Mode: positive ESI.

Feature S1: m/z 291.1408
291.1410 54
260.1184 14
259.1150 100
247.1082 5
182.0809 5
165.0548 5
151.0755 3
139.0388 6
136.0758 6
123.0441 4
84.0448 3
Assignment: Ion formula probably C11H24NaO7+. This ion alone may not settle the call. Estimated probability 0.69. It comes off at 79 s.
Annotated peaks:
123.0441: C7H7O2+
139.0388: C7H7O3+
259.1150: C10H20NaO6+ (CH4O lost)
291.1410: precursor

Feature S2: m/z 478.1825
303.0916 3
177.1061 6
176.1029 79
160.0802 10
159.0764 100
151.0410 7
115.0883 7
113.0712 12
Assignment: Small ions: 159.0764 C6H11N2O3+, 113.0712 C5H9N2O+. It comes off at 83 s.

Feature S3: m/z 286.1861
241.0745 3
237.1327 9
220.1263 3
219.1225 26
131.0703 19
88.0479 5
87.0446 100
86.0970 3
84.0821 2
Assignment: Likely formula C11H24O7 ([M+NH4]+, ion C11H28NO7+). Estimated probability 0.71. It comes off at 80 s.
Annotated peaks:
87.0446: C4H7O2+
131.0703: C6H11O3+
219.1225: C10H19O5+ (CH9NO2 lost)
237.1327: C10H21O6+ (CH7NO lost)
Possible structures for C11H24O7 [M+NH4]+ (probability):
COC(O)COCCOCCOCCOCCO: 0.15
something else: 0.85

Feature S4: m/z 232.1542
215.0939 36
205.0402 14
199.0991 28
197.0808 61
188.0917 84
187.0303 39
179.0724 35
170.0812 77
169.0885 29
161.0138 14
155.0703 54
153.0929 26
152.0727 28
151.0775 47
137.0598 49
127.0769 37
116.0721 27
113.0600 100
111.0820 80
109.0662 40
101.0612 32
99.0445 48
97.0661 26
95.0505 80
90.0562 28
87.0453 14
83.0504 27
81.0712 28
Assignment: The ion is C11H22NO4+. It comes off at 78 s.

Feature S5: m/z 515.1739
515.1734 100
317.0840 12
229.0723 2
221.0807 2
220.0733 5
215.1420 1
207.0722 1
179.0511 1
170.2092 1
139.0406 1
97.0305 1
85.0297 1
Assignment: Likely formula C21H32O13 ([M+Na]+, ion C21H32NaO13+). Estimated probability 0.82. It comes off at 84 s.
Annotated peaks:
215.1420: C13H20NaO+
220.0733: C12H12O4+•
221.0807: C12H13O4+
317.0840: C11H18NaO9+
515.1734: precursor

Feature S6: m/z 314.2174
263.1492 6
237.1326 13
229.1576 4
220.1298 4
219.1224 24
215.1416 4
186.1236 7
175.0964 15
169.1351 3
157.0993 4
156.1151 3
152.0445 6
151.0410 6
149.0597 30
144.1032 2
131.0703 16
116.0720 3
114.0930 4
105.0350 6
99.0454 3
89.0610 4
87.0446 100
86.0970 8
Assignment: Ion formula probably C13H32NO7+. This ion alone may not settle the call. Estimated probability 0.76. It comes off at 79 s.
Annotated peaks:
86.0970: C5H12N+
87.0446: C4H7O2+
131.0703: C6H11O3+
149.0597: C9H9O2+
219.1224: C10H19O5+ (C3H13NO2 lost)

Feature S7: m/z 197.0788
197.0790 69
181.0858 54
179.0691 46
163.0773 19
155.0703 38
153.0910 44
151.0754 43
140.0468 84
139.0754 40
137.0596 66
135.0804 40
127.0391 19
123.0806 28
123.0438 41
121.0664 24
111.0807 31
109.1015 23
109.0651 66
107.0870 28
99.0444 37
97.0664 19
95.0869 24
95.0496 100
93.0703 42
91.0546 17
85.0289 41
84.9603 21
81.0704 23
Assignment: Ion formula probably C8H14NaO4+. A better scan would help confirm this. Estimated probability 0.84. It comes off at 76 s.
Annotated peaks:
81.0704: C6H9+
85.0289: C4H5O2+
91.0546: C7H7+
93.0703: C7H9+
95.0496: C6H7O+
99.0444: C5H7O2+ (C3H7NaO2 lost)
109.0651: C7H9O+ (CH5NaO3 lost)
111.0807: C7H11O+ (CH3NaO3 lost)
123.0438: C7H7O2+ (CH7NaO2 lost)
123.0806: C8H11O+ (H3NaO3 lost)
127.0391: C6H7O3+ (C2H7NaO lost)
137.0596: C8H9O2+ (H5NaO2 lost)
139.0754: C8H11O2+ (H3NaO2 lost)
155.0703: C8H11O3+ (H3NaO lost)
179.0691: C8H12NaO3+ (H2O lost)
197.0790: precursor

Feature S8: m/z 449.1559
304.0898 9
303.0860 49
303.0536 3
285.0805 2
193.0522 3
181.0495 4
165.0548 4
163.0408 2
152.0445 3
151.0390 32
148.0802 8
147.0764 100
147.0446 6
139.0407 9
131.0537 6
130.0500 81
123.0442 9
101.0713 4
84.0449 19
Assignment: Likely formula C21H24N2O9 ([M+H]+, ion C21H25N2O9+). Estimated probability 0.88. It comes off at 83 s.
Annotated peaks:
84.0449: C4H6NO+
123.0442: C7H7O2+
130.0500: C5H8NO3+
147.0446: C9H7O2+
147.0764: C5H11N2O3+
151.0390: C8H7O3+
181.0495: C9H9O4+
303.0860: C16H15O6+
Possible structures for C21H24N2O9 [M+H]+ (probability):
NC(=O)CCC(NCc1c(O)cc(O)c2c1OC(c1ccc(O)c(O)c1)C(O)C2)C(=O)O (in silico): 0.15
something else: 0.85

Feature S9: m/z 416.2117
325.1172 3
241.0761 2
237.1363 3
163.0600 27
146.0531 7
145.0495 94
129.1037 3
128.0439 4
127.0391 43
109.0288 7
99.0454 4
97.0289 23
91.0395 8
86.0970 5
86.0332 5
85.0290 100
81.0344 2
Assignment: Tentatively CCCCOC1OC(CO)C(OC2OC(CO)C(O)C(O)C2O)C(O)C1O or a related isomer (C16H30O11, [M+NH4]+). Estimated probability 0.52. It comes off at 86 s.
Annotated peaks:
85.0290: C4H5O2+
91.0395: C3H7O3+
97.0289: C5H5O2+
109.0288: C6H5O2+
127.0391: C6H7O3+
145.0495: C6H9O4+
163.0600: C6H11O5+
Possible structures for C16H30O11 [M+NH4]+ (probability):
CCCCOC1OC(CO)C(OC2OC(CO)C(O)C(O)C2O)C(O)C1O: 0.34
something else: 0.66

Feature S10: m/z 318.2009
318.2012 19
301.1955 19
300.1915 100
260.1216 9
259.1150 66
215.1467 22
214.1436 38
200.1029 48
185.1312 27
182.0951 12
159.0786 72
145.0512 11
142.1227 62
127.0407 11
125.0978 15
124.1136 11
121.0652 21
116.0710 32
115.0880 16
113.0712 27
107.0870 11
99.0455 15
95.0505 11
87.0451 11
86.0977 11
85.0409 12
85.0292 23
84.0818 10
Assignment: Neutral losses: H2O to 300.1915. Small ions: 142.1227 C8H16NO+, 116.0710 C5H10NO2+, 113.0712 C5H9N2O+. It comes off at 81 s.

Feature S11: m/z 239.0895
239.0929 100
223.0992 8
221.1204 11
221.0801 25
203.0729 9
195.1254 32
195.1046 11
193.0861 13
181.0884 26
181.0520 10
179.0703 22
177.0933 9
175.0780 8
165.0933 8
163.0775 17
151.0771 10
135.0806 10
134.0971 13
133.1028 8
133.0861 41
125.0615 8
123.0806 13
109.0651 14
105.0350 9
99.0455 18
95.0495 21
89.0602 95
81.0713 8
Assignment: Neutral losses: H2O to 221.0801. Small ions: 134.0971 C9H12N+, 133.0861 C6H13O3+, 123.0806 C8H11O+, 109.0651 C7H9O+, 95.0495 C6H7O+, 89.0602 C4H9O2+. It comes off at 82 s.

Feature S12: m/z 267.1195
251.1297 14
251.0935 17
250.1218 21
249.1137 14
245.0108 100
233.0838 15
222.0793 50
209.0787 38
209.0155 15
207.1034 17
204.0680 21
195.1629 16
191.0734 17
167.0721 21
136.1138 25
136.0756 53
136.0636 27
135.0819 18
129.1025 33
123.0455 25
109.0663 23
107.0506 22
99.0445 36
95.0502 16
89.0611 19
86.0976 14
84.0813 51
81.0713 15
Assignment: Small ions: 129.1025 C6H13N2O+, 99.0445 C5H7O2+. It comes off at 86 s.

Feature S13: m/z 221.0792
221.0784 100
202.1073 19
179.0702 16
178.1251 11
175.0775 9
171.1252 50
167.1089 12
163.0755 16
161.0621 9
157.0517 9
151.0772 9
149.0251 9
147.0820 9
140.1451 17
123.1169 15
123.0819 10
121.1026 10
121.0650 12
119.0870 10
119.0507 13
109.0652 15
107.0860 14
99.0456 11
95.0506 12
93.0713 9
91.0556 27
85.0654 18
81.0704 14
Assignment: Neutral losses: C2H2O to 179.0702. Small ions: 121.0650 C8H9O+, 109.0652 C7H9O+, 107.0860 C8H11+, 85.0654 C5H9O+, 81.0704 C6H9+. It comes off at 85 s.

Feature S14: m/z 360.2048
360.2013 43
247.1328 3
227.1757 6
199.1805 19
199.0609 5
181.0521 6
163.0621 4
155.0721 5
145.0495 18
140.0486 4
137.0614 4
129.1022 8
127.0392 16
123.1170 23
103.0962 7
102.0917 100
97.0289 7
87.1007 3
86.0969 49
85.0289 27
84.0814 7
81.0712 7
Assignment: Small ions: 129.1022 C6H13N2O+, 127.0392 C6H7O3+, 123.1170 C9H15+, 102.0917 C5H12NO+, 97.0289 C5H5O2+, 86.0969 C5H12N+, 85.0289 C4H5O2+, 84.0814 C5H10N+. Formula candidates: C16H31N3O4P+ 0.23. It comes off at 84 s.

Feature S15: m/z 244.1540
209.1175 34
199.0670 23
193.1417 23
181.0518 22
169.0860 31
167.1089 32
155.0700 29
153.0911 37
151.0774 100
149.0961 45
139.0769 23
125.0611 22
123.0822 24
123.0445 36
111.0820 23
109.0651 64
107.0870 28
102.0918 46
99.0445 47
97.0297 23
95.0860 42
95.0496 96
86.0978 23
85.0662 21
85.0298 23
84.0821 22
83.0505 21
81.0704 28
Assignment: The ion is C12H22NO4+. It comes off at 86 s.

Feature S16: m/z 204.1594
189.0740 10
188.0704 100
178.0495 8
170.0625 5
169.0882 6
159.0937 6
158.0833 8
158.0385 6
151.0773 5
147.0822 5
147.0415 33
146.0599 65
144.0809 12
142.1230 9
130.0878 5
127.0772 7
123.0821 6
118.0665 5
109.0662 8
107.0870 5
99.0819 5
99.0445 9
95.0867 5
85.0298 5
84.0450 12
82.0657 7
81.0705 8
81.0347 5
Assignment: Ion formula probably C10H22NO3+. A better scan would help confirm this. Some main peaks are unassigned, so the spectrum may be mixed. It comes off at 87 s.

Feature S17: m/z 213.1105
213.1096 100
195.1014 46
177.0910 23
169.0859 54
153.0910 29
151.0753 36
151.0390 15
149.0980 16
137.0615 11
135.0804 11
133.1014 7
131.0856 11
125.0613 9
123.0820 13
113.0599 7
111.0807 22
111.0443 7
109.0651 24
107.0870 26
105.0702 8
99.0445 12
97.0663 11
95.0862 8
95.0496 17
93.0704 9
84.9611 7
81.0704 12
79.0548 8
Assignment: Neutral losses: H2O to 195.1014. Small ions: 135.0804 C9H11O+, 133.1014 C10H13+, 113.0599 C6H9O2+, 111.0807 C7H11O+, 111.0443 C6H7O2+, 109.0651 C7H9O+, 105.0702 C8H9+. It comes off at 82 s.

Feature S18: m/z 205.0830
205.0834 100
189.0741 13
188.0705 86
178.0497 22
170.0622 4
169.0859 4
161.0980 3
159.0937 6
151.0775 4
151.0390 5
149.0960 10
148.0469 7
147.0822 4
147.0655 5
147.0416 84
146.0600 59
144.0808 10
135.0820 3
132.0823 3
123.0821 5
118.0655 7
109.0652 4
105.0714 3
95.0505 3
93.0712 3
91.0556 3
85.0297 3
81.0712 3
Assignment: Ion formula probably C10H14NaO3+. It comes off at 81 s.

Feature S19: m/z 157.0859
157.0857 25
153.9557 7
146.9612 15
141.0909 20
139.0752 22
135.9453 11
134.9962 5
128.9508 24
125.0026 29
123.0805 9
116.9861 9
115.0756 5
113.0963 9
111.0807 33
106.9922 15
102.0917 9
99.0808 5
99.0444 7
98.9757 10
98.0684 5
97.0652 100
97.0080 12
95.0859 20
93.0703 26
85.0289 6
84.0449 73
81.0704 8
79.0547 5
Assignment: The ion is C8H13O3+. A better scan would help confirm this. It comes off at 77 s.

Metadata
Listed for the study as a whole: Homo sapiens, environmental samples
Instrument: Orbitrap (Q-Exactive)
Preparation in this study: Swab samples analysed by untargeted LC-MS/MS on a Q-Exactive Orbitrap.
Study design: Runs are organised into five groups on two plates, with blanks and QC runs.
Material: swab
